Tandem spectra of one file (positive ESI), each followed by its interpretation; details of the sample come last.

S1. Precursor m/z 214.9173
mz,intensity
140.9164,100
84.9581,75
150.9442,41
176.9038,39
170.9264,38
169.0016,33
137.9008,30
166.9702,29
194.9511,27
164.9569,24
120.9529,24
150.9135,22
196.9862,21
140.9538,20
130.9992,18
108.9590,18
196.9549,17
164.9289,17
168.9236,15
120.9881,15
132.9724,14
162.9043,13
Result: Likely inorganic or metal-containing ion. This scan alone may not settle the call. Confidence 0.72. RT = 21.5 min

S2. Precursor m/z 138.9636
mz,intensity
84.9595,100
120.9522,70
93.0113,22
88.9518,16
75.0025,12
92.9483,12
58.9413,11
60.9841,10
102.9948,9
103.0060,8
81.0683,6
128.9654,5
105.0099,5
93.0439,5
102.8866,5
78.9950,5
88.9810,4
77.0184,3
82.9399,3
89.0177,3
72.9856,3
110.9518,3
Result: Likely inorganic or metal-containing ion. Confidence 0.80. RT = 21.5 min

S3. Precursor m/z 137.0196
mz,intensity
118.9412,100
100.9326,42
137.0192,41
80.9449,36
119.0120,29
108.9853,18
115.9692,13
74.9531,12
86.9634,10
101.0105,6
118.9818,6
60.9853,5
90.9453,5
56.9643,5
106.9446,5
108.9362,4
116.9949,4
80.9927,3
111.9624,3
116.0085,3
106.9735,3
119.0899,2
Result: Likely inorganic or metal-containing ion. Confidence 0.80. RT = 21.6 min

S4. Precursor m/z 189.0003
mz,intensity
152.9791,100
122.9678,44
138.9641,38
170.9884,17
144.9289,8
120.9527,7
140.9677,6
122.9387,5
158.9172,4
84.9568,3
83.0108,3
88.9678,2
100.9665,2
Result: Likely metal adduct ion. Confidence 0.56. RT = 21.7 min

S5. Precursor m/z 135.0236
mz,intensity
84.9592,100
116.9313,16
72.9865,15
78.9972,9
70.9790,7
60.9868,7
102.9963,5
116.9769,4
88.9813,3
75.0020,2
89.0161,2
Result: Likely inorganic or metal-containing ion. Confidence 0.80. RT = 21.7 min

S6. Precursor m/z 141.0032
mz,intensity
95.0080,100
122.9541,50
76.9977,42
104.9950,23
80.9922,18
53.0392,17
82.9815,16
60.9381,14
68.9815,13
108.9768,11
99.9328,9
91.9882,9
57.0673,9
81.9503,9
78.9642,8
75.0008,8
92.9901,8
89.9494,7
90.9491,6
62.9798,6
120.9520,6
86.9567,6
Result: Mass differences fit CH4O to 108.9768. RT = 21.8 min

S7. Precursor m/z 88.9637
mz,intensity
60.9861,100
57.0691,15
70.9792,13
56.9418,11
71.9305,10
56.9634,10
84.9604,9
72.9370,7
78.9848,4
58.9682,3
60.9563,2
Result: Likely inorganic or metal-containing ion. Confidence 0.80. RT = 21.8 min

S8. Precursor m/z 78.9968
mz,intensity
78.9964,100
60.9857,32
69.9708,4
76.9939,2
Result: Likely inorganic or metal-containing ion. Confidence 0.80. RT = 21.8 min

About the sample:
MS platform: 6545 Q-TOF LC/MS
Run type: blank
Dataset: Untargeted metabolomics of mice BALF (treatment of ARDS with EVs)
